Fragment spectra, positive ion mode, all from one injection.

{"title": "F1", "z": "1+", "pepmass": 706.5724, "peaks": {"706.5728": [5, "C39H81NO7P+ (precursor)"], "185.0764": 3, "184.0728": [100, "C5H15NO4P+"], "86.0968": 3}}
Result: Likely formula C39H80NO7P ([M+H]+, ion C39H81NO7P+). Class: Glycerophospholipids. Estimated probability 0.89. Retention time: 622 s. CE 25.

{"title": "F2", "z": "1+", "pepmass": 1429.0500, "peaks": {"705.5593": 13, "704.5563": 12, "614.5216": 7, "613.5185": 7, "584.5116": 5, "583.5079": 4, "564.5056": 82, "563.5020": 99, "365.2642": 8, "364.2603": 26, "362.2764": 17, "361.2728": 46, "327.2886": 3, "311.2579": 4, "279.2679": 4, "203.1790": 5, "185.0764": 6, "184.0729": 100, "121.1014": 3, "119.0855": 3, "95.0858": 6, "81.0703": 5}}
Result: By mass alone: 95.0858 C7H11+, 81.0703 C6H9+. Formula: undetermined. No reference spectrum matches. Retention time: 621 s. CE 25.

{"title": "F3", "z": "1+", "pepmass": 613.5168, "peaks": {"613.5174": [83, "C40H69O4+ (precursor)"], "381.2988": 7, "327.2885": [100, "C20H39O3+"], "253.2520": [8, "C17H33O+"], "203.1791": [16, "C15H23+"], "133.1010": [11, "C10H13+"], "131.0853": [6, "C10H11+"], "123.1168": [8, "C9H15+"], "121.1012": [6, "C9H13+"], "119.0855": [16, "C9H11+"], "117.0699": [6, "C9H9+"], "109.1013": [15, "C8H13+"], "107.0856": [7, "C8H11+"], "105.0700": [12, "C8H9+"], "97.1014": [10, "C7H13+"], "95.0858": [27, "C7H11+"], "93.0702": [10, "C7H9+"], "91.0545": [16, "C7H7+"], "85.1015": [14, "C6H13+"], "83.0859": [11, "C6H11+"], "81.0703": [19, "C6H9+"], "79.0546": [9, "C6H7+"]}}
Result: Tentative composition C40H69O4+. Retention time: 622 s. CE 25.

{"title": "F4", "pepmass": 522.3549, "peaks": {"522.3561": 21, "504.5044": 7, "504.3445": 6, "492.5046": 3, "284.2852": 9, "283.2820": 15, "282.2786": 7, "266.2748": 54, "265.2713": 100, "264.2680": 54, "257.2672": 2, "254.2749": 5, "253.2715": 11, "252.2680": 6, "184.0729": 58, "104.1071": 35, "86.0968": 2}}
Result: The ion is C26H53NO7P+. The spectrum may be mixed. Retention time: 641 s. CE 25.

{"title": "F5", "z": "1+", "pepmass": 589.5168, "peaks": {"589.5173": [100, "C38H69O4+ (precursor)"], "265.2520": [8, "C18H33O+"], "251.2364": [9, "C17H31O+"], "247.2413": [3, "C18H31+"], "233.2259": [3, "C17H29+"], "163.1478": [2, "C12H19+"], "153.1272": [2, "C10H17O+"], "151.1479": [3, "C11H19+"], "149.1322": [7, "C11H17+"], "137.1322": [3, "C10H17+"], "135.1166": [12, "C10H15+"], "123.1168": [5, "C9H15+"], "121.1011": [13, "C9H13+"], "111.1169": [7, "C8H15+"], "109.1013": [11, "C8H13+"], "107.0856": [4, "C8H11+"], "97.1014": [12, "C7H13+"], "95.0858": [19, "C7H11+"], "93.0702": [4, "C7H9+"], "83.0859": [14, "C6H11+"], "81.0703": [15, "C6H9+"], "79.0546": [2, "C6H7+"]}}
Result: Tentative composition C38H69O4+. Retention time: 627 s. CE 25.

{"title": "F6", "z": "1+", "pepmass": 1596.1891, "peaks": {"1596.1904": [2, "C90H169N2O16P2+ (precursor)"], "836.6144": 3, "810.5982": 8, "786.5986": 8, "760.5837": 3, "198.0885": 2, "184.0727": [100, "C5H15NO4P+"], "86.0968": [4, "C5H12N+"]}}
Result: Tentative composition C90H169N2O16P2+. Retention time: 637 s. CE 25.

{"title": "F7", "z": "1+", "pepmass": 609.5223, "peaks": {"609.5222": [41, "C41H69O3+ (precursor)"], "279.2676": [100, "C19H35O+"], "149.1322": [12, "C11H17+"], "145.1009": [12, "C11H13+"], "135.1166": [34, "C10H15+"], "133.1010": [19, "C10H13+"], "131.0853": [17, "C10H11+"], "123.1168": [15, "C9H15+"], "121.1011": [45, "C9H13+"], "119.0855": [22, "C9H11+"], "117.0698": [12, "C9H9+"], "109.1013": [36, "C8H13+"], "107.0856": [30, "C8H11+"], "105.0699": [17, "C8H9+"], "97.1014": [25, "C7H13+"], "97.0650": [32, "C6H9O+"], "95.0857": [67, "C7H11+"], "93.0701": [38, "C7H9+"], "91.0545": [26, "C7H7+"], "83.0859": [28, "C6H11+"], "81.0702": [65, "C6H9+"], "79.0546": [30, "C6H7+"]}}
Result: Tentative composition C41H69O3+. Retention time: 623 s. CE 25.

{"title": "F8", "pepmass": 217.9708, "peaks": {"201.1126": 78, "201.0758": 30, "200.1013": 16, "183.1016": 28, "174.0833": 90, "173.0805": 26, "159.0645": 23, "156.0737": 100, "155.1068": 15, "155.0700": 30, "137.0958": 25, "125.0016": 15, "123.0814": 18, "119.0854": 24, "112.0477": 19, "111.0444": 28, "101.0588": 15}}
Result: Formula: undetermined. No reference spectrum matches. Retention time: 628 s. CE 25.

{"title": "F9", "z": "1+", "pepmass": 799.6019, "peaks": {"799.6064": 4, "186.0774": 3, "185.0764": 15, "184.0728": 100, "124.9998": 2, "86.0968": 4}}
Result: Tentative composition C45H85NO8P+. Retention time: 640 s. CE 25.

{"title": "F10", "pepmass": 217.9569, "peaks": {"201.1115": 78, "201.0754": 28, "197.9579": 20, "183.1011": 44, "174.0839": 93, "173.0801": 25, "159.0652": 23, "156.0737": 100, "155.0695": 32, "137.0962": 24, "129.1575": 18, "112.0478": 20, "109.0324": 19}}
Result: Formula: undetermined. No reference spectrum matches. Retention time: 636 s. CE 25.

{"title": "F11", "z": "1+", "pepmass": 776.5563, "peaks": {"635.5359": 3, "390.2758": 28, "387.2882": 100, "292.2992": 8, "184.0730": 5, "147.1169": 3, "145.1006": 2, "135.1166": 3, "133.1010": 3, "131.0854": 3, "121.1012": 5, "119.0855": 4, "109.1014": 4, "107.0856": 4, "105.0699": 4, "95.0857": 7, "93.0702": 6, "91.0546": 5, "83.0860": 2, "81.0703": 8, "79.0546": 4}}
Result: The ion is C45H79NO7P+. Retention time: 625 s. CE 25.

{"title": "F12", "z": "1+", "pepmass": 756.5883, "peaks": {"697.4758": 10, "615.5230": 3, "573.4839": 12, "551.5023": [7, "C35H67O4+"], "184.0728": [100, "C5H15NO4P+"], "146.9814": 18, "86.0968": [7, "C5H12N+"]}}
Result: Tentative composition C43H83NO7P+. Retention time: 624 s. CE 25.

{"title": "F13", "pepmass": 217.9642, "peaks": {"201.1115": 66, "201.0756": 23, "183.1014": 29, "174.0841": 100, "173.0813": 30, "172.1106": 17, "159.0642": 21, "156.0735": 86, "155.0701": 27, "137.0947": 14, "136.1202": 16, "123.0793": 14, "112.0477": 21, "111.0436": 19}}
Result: Formula: undetermined. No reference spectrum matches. Retention time: 626 s. CE 25.

{"title": "F14", "z": "1+", "pepmass": 753.5867, "peaks": {"753.5873": [34, "C41H83N2NaO6P+ (precursor)"], "694.5130": [83, "C38H74NNaO6P+ (C3H9N lost)"], "570.5207": [100, "C36H69NNaO2+"], "392.2817": 9, "391.2791": 9, "390.2987": [21, "C22H41NNaO3+"], "389.2950": 39, "388.2918": 36, "387.2888": [15, "C25H39O3+"], "366.2653": 9, "365.2633": 12, "364.2760": 7, "363.2794": 18, "362.2764": 17, "361.2734": 6, "146.9815": [15, "C2H5NaO4P+"], "119.0854": [6, "C9H11+"], "95.0857": [9, "C7H11+"], "93.0701": [6, "C7H9+"], "91.0545": [8, "C7H7+"], "86.0967": [19, "C5H12N+"], "81.0703": [8, "C6H9+"]}}
Result: Probably SM 36:1;O2, C41H83N2O6P, as [M+Na]+. Estimated probability 0.74. The spectrum may be mixed. Retention time: 625 s. CE 25.

{"title": "F15", "z": "1+", "pepmass": 730.5731, "peaks": {"730.5734": [4, "C41H81NO7P+ (precursor)"], "589.5177": [13, "C38H69O4+"], "184.0729": [100, "C5H15NO4P+"], "86.0968": 4}}
Result: Tentative composition C41H81NO7P+. Retention time: 628 s. CE 25.

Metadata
Source: Homo sapiens
Acquired on: ABI Sciex 6600 TripleTOF
Genotype: circLARP2 knockout
Material: Cultured cells
Strain: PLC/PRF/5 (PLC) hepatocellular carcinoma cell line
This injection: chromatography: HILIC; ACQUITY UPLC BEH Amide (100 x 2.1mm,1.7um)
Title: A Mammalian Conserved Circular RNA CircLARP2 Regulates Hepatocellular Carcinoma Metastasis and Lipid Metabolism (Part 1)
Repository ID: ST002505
